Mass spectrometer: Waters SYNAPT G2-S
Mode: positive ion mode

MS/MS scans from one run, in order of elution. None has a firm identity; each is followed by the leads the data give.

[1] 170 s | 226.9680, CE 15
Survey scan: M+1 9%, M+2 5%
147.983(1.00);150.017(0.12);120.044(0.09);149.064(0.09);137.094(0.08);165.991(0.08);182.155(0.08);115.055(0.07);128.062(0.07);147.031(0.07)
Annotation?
Unassigned.

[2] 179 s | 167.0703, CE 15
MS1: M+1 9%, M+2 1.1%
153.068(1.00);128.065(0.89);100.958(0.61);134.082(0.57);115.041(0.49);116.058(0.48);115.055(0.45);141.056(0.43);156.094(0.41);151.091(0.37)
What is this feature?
Ion formula probably C9H11O3+. A better scan would help confirm this. Some main peaks are unassigned, so the spectrum may be mixed.

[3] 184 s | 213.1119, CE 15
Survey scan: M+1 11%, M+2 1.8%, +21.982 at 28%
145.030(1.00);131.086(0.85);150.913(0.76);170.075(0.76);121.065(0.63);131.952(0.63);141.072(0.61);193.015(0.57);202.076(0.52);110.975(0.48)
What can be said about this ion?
Ion formula probably C11H17O4+. A better scan would help confirm this. Some main peaks are unassigned, so the spectrum may be mixed.

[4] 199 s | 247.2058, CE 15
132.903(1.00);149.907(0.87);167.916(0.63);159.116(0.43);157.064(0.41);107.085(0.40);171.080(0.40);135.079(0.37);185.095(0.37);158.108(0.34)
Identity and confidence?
No confident match or formula. The spectrum may be mixed.

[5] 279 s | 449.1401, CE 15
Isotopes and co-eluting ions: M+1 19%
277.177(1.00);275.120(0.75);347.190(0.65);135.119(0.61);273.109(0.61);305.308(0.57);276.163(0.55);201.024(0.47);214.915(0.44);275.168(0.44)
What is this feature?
Mass differences fit C6H8O6 to 273.109.

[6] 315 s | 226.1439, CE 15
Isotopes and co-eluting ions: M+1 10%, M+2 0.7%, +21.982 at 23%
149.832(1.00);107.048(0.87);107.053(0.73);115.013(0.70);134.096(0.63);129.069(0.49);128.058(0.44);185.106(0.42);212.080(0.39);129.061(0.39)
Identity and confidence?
Ion formula probably C12H20NO3+. Some main peaks are unassigned, so the spectrum may be mixed.

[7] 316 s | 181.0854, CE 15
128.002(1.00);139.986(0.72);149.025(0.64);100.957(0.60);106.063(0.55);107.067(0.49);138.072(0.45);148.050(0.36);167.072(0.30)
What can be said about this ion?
Ion formula probably C10H13O3+. A better scan would help confirm this. Some main peaks are unassigned, so the spectrum may be mixed. The spectrum may be mixed.

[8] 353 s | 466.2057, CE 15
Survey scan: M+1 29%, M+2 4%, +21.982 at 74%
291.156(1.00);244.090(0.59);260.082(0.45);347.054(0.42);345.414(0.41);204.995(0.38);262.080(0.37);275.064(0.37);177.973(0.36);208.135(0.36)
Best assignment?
The ion is C23H32NO9+. A better scan would help confirm this. Some main peaks are unassigned, so the spectrum may be mixed.

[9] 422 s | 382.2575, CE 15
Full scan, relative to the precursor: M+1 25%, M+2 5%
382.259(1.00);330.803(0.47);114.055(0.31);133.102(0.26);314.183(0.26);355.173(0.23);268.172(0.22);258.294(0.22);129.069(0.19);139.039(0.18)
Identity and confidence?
Low-mass fragments fit 133.102 C10H13+, 114.055 C5H8NO2+.

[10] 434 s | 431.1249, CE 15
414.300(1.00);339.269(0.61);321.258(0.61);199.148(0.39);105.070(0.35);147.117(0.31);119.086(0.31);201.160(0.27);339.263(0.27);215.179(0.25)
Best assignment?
Low-mass fragments fit 147.117 C11H15+, 119.086 C9H11+, 105.070 C8H9+. The spectrum may be mixed.

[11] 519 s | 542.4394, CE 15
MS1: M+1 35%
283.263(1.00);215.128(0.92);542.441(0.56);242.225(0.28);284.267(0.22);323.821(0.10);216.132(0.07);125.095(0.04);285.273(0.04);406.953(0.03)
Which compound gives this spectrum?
Ion formula probably C31H60NO6+.
Ranked candidates for C31H60NO6 [M]+: CCCCCCCCCCCCCCCC(=O)OCC[N+](C)(C)CCOC(=O)CCCCCCCC(=O)O (in silico) (15%); other (85%)
Annotated peaks: m/z 125.095 C8H13O+; m/z 215.128 C11H19O4+; m/z 283.263 C18H35O2+; m/z 542.441 C31H60NO6+ precursor

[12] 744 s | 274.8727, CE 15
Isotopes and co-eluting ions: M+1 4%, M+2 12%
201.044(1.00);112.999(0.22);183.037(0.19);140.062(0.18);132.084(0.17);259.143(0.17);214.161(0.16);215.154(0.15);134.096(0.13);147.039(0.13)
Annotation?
Not annotated.
